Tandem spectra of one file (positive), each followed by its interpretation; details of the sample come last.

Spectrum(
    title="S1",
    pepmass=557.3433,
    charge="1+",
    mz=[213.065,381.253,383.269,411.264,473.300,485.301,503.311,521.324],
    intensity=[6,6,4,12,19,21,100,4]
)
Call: Ion C28H49N2O9+, likely [M+H]+ of C28H48N2O9; structure open. It comes off at 4.9 min.
Peaks: m/z 521.324 C28H45N2O7+ loss of 2 H2O; m/z 503.311 C28H43N2O6+ loss of 3 H2O; m/z 485.301 C28H41N2O5+ loss of H8O4; m/z 473.300 C27H41N2O5+ loss of CH8O4; m/z 411.264 C25H35N2O3+ loss of C3H14O6; m/z 213.065 C12H9N2O2+

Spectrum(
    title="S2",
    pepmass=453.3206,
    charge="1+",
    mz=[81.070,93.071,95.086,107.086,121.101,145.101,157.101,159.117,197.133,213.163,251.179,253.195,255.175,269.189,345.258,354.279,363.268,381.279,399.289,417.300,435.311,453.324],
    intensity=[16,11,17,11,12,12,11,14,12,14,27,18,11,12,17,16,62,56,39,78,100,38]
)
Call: Ion C26H45O6+, likely [M+H]+ of C26H44O6; structure open. Class: Steroids and steroid derivatives. It comes off at 4.8 min.
Peaks: m/z 453.324 precursor; m/z 435.311 C26H43O5+ loss of H2O; m/z 417.300 C26H41O4+ loss of 2 H2O; m/z 399.289 C26H39O3+ loss of 3 H2O; m/z 381.279 C26H37O2+ loss of H8O4; m/z 363.268 C26H35O+ loss of H10O5; m/z 213.163 C16H21+; m/z 197.133 C15H17+; m/z 159.117 C12H15+; m/z 157.101 C12H13+; m/z 145.101 C11H13+; m/z 121.101 C9H13+; m/z 107.086 C8H11+; m/z 95.086 C7H11+; m/z 93.071 C7H9+; m/z 81.070 C6H9+

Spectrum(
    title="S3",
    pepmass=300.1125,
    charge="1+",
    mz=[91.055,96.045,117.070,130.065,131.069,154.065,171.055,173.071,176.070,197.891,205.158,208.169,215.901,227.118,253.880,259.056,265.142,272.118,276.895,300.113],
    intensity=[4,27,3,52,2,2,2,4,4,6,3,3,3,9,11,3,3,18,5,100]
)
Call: Ion C19H14N3O+, likely [M+H]+ of C19H13N3O; structure open. It comes off at 4.8 min.
Peaks: m/z 300.113 precursor; m/z 272.118 C18H14N3+ loss of CO; m/z 173.071 C10H9N2O+ loss of C9H5N; m/z 171.055 C10H7N2O+ loss of C9H7N; m/z 154.065 C11H8N+ loss of C8H6N2O; m/z 130.065 C9H8N+ loss of C10H6N2O; m/z 117.070 C9H9+ loss of C10H5N3O; m/z 96.045 C5H6NO+; m/z 91.055 C7H7+

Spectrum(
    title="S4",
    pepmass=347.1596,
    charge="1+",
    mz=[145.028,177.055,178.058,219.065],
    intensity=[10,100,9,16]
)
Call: Ion formula probably C18H23N2O5+. This ion alone may not settle the call. It comes off at 4.9 min.
Peaks: m/z 219.065 C12H11O4+ loss of C6H12N2O; m/z 177.055 C10H9O3+ loss of C8H14N2O2; m/z 145.028 C9H5O2+

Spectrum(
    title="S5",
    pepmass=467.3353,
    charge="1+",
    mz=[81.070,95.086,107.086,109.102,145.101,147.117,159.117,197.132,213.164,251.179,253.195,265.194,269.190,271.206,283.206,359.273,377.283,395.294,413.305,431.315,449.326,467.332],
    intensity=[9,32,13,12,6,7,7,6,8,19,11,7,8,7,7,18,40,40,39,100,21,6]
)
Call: Ion C27H47O6+, likely [M+H]+ of C27H46O6; structure open. Class: Steroids and steroid derivatives. It comes off at 4.9 min.
Peaks: m/z 467.332 precursor; m/z 449.326 C27H45O5+ loss of H2O; m/z 431.315 C27H43O4+ loss of 2 H2O; m/z 413.305 C27H41O3+ loss of 3 H2O; m/z 395.294 C27H39O2+ loss of H8O4; m/z 377.283 C27H37O+ loss of H10O5; m/z 253.195 C19H25+; m/z 251.179 C19H23+; m/z 213.164 C16H21+; m/z 197.132 C15H17+; m/z 159.117 C12H15+; m/z 147.117 C11H15+; m/z 145.101 C11H13+; m/z 109.102 C8H13+; m/z 107.086 C8H11+; m/z 95.086 C7H11+; m/z 81.070 C6H9+

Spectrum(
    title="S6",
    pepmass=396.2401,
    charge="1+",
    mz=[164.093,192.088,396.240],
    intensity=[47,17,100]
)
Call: No annotation. It comes off at 4.8 min.

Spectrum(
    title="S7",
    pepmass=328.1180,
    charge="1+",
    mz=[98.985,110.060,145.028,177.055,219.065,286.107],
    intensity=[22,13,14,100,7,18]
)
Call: Ion C18H18NO5+, likely [M+H]+ of C18H17NO5; structure open. It comes off at 4.8 min.
Peaks: m/z 286.107 C16H16NO4+ loss of C2H2O; m/z 219.065 C12H11O4+ loss of C6H7NO; m/z 177.055 C10H9O3+ loss of C8H9NO2; m/z 145.028 C9H5O2+ loss of C9H13NO3; m/z 110.060 C6H8NO+

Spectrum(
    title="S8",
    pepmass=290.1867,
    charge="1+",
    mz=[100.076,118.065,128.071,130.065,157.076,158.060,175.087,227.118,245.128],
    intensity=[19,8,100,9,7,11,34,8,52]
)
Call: Ion formula probably C16H24N3O2+. It comes off at 4.8 min.
Peaks: m/z 245.128 C14H17N2O2+ loss of C2H7N; m/z 227.118 C14H15N2O+ loss of C2H9NO; m/z 175.087 C10H11N2O+ loss of C6H13NO; m/z 158.060 C10H8NO+ loss of C6H16N2O; m/z 157.076 C10H9N2+ loss of C6H15NO2; m/z 130.065 C9H8N+ loss of C7H16N2O2; m/z 128.071 C6H10NO2+ loss of C10H14N2; m/z 118.065 C8H8N+ loss of C8H16N2O2; m/z 100.076 C5H10NO+ loss of C11H14N2O

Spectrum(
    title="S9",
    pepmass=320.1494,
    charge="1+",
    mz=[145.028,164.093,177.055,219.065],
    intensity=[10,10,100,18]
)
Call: Ion formula probably C17H22NO5+. Class: Cinnamic acids and derivatives. It comes off at 5.0 min.
Peaks: m/z 219.065 C12H11O4+ loss of C5H11NO; m/z 177.055 C10H9O3+ loss of C7H13NO2; m/z 145.028 C9H5O2+ loss of C8H17NO3

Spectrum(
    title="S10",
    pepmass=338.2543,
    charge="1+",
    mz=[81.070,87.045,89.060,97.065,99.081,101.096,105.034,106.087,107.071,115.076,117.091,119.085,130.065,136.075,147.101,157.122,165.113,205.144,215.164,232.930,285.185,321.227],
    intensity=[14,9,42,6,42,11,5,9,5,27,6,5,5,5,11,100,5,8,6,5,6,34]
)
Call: Ion formula probably C16H36NO6+. This ion alone may not settle the call. It comes off at 4.9 min.
Peaks: m/z 321.227 C16H33O6+ loss of NH3; m/z 205.144 C10H21O4+ loss of C6H15NO2; m/z 165.113 C7H17O4+ loss of C9H19NO2; m/z 157.122 C9H17O2+ loss of C7H19NO4; m/z 147.101 C7H15O3+ loss of C9H21NO3; m/z 136.075 C8H10NO+; m/z 130.065 C9H8N+; m/z 119.085 C9H11+; m/z 117.091 C6H13O2+; m/z 115.076 C6H11O2+; m/z 107.071 C4H11O3+; m/z 106.087 C4H12NO2+; m/z 105.034 C7H5O+; m/z 101.096 C6H13O+; m/z 99.081 C6H11O+; m/z 97.065 C6H9O+; m/z 89.060 C4H9O2+; m/z 87.045 C4H7O2+; m/z 81.070 C6H9+

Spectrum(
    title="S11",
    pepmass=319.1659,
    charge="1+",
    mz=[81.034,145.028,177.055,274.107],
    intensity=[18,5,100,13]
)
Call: [M+H]+ of C17H22N2O4; best candidate, uncertain: Terragine B, O=C(Cc1ccccc1)N(O)CCCCCN1C(=O)CCC1=O. A better scan would help confirm this. It comes off at 4.8 min.
Possible structures for C17H22N2O4 [M+H]+ (probability): 63% Terragine B, O=C(Cc1ccccc1)N(O)CCCCCN1C(=O)CCC1=O; 37% not listed
Peaks: m/z 274.107 C15H16NO4+ loss of C2H7N; m/z 177.055 C10H9O3+ loss of C7H14N2O; m/z 145.028 C9H5O2+ loss of C8H18N2O2; m/z 81.034 C5H5O+

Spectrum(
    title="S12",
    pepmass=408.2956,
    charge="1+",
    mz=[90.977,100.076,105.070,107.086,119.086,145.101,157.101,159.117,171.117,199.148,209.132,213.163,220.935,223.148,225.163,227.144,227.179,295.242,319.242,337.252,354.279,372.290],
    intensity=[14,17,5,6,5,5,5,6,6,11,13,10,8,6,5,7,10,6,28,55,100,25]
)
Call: By mass alone: 171.117 C13H15+, 159.117 C12H15+, 145.101 C11H13+, 119.086 C9H11+, 107.086 C8H11+, 100.076 C5H10NO+. It comes off at 4.7 min.

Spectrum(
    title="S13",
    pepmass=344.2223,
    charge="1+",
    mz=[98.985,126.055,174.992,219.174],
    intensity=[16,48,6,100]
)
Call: Ion formula probably C21H30NO3+. It comes off at 5.0 min.
Possible structures for C21H29NO3 [M+H]+ (probability): 14% [6-[8-(4-methoxyphenyl)octoxy]-2-pyridinyl]methanol, COc1ccc(CCCCCCCCOc2cccc(CO)n2)cc1; 86% not listed
Peaks: m/z 219.174 C15H23O+ loss of C6H7NO2; m/z 126.055 C6H8NO2+

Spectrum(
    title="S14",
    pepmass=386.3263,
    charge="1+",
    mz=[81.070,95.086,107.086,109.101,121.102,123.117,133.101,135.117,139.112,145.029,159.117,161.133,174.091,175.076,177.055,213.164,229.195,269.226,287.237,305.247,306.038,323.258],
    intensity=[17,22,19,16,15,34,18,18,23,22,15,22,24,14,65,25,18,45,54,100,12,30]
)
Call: Ion C22H44NO4+, likely [M+NH4]+ of C22H40O4; structure open. It comes off at 4.9 min.
Peaks: m/z 323.258 C20H35O3+ loss of C2H9NO; m/z 305.247 C20H33O2+ loss of C2H11NO2; m/z 287.237 C20H31O+ loss of C2H13NO3; m/z 269.226 C20H29+ loss of C2H15NO4; m/z 161.133 C12H17+; m/z 159.117 C12H15+; m/z 139.112 C9H15O+; m/z 135.117 C10H15+; m/z 133.101 C10H13+; m/z 123.117 C9H15+; m/z 121.102 C9H13+; m/z 109.101 C8H13+; m/z 107.086 C8H11+; m/z 95.086 C7H11+; m/z 81.070 C6H9+

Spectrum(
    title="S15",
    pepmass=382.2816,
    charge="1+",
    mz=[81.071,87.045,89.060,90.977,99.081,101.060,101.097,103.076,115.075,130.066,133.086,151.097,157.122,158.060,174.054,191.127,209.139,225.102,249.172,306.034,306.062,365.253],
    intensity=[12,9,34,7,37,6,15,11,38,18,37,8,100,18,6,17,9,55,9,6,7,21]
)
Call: By mass alone: 130.066 C9H8N+, 103.076 C5H11O2+, 101.097 C6H13O+, 101.060 C5H9O2+, 99.081 C6H11O+, 89.060 C4H9O2+, 87.045 C4H7O2+, 81.071 C6H9+. It comes off at 5.0 min.

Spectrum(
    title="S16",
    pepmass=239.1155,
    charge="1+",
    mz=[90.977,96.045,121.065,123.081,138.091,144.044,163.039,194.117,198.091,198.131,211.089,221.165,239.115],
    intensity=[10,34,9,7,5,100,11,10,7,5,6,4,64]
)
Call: Ion formula probably C13H16N2NaO+. This ion alone may not settle the call. It comes off at 4.7 min.
Peaks: m/z 239.115 precursor; m/z 198.091 C13H12NO+ loss of H4NNa; m/z 144.044 C9H6NO+ loss of C4H10NNa; m/z 138.091 C8H12NO+ loss of C5H4NNa; m/z 123.081 C8H11O+ loss of C5H5N2Na; m/z 121.065 C8H9O+ loss of C5H7N2Na; m/z 96.045 C5H6NO+ loss of C8H10NNa

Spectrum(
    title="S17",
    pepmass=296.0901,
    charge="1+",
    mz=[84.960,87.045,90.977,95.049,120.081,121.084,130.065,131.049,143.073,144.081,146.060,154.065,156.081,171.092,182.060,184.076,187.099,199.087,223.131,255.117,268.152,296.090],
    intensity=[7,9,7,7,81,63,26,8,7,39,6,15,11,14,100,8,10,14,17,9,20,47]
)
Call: [M+Na]+ of C15H15NO4, probably COc1cc(C=CC(=O)NCc2ccco2)ccc1O. Class: Cinnamic acids and derivatives. This ion alone may not settle the call. It comes off at 4.8 min.
Peaks: m/z 296.090 precursor; m/z 184.076 C12H10NO+ loss of C3H5NaO3; m/z 182.060 C12H8NO+ loss of C3H7NaO3; m/z 156.081 C11H10N+ loss of C4H5NaO4; m/z 154.065 C11H8N+ loss of C4H7NaO4; m/z 146.060 C9H8NO+ loss of C6H7NaO3; m/z 144.081 C10H10N+ loss of C5H5NaO4; m/z 131.049 C9H7O+ loss of C6H8NNaO3; m/z 130.065 C9H8N+ loss of C6H7NaO4; m/z 120.081 C8H10N+ loss of C7H5NaO4; m/z 95.049 C6H7O+; m/z 87.045 C4H7O2+

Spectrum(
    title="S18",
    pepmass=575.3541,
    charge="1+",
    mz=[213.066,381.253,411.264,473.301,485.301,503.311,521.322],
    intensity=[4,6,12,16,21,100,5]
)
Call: Ion formula probably C28H51N2O10+. This ion alone may not settle the call. It comes off at 4.9 min.
Peaks: m/z 521.322 C28H45N2O7+ loss of 3 H2O; m/z 503.311 C28H43N2O6+ loss of H8O4; m/z 485.301 C28H41N2O5+ loss of H10O5; m/z 473.301 C27H41N2O5+ loss of CH10O5; m/z 411.264 C25H35N2O3+ loss of C3H16O7; m/z 213.066 C12H9N2O2+

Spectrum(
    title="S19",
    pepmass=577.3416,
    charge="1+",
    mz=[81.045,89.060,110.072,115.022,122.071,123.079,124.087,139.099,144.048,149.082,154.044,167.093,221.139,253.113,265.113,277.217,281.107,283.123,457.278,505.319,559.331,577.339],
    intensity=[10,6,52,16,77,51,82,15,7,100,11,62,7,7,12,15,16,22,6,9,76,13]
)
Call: Precursor loses H2O to 559.331. By mass alone: 89.060 C4H9O2+, 81.045 C4H5N2+. Ranked ion formulas (unconfirmed): C30H49N4O5S+ (100% of fragment height). It comes off at 4.8 min.

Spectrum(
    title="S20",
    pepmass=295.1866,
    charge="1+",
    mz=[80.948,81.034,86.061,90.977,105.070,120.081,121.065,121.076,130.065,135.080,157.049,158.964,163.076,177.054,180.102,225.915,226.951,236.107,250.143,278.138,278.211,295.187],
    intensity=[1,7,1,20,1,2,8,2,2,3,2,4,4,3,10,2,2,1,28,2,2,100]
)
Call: By mass alone: 81.034 C5H5O+. It comes off at 5.0 min.

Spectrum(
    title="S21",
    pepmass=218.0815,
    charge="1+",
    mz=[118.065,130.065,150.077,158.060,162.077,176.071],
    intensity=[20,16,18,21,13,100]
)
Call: Tentatively 3-Acetoxyacylindole, CC(=O)OCC(=O)c1c[nH]c2ccccc12 or a related isomer (C12H11NO3, [M+H]+). It comes off at 4.7 min.
Possible structures for C12H11NO3 [M+H]+ (probability): 40% 3-Acetoxyacylindole, CC(=O)OCC(=O)c1c[nH]c2ccccc12; 60% not listed
Peaks: m/z 176.071 C10H10NO2+ loss of C2H2O; m/z 158.060 C10H8NO+ loss of C2H4O2; m/z 130.065 C9H8N+ loss of C3H4O3; m/z 118.065 C8H8N+ loss of C4H4O3

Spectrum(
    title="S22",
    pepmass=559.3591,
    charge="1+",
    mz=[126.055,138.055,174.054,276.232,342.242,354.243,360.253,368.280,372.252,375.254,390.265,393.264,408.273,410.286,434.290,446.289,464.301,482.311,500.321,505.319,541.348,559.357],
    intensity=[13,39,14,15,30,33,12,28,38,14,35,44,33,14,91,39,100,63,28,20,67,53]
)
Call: Ion formula probably C28H51N2O9+. It comes off at 5.0 min.
Peaks: m/z 559.357 precursor; m/z 541.348 C28H49N2O8+ loss of H2O; m/z 500.321 C26H46NO8+ loss of C2H5NO; m/z 482.311 C26H44NO7+ loss of C2H7NO2; m/z 464.301 C26H42NO6+ loss of C2H9NO3; m/z 446.289 C26H40NO5+ loss of C2H11NO4; m/z 434.290 C25H40NO5+ loss of C3H11NO4; m/z 408.273 C23H38NO5+ loss of C5H13NO4; m/z 393.264 C23H37O5+ loss of C5H14N2O4; m/z 368.280 C21H38NO4+ loss of C7H13NO5; m/z 276.232 C18H30NO+; m/z 174.054 C10H8NO2+; m/z 138.055 C7H8NO2+; m/z 126.055 C6H8NO2+

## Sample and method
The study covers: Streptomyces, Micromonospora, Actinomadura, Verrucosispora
Mass spectrometer: Q Exactive
Study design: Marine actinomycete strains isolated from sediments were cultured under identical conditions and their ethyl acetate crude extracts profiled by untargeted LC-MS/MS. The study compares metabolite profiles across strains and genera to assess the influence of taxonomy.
Strain: PTE-012
Method: Q Exactive, C18, positive mode
Extract: ethyl acetate
Medium: medium A1
Time: 7 days
Material: bacterial culture crude extract
Title: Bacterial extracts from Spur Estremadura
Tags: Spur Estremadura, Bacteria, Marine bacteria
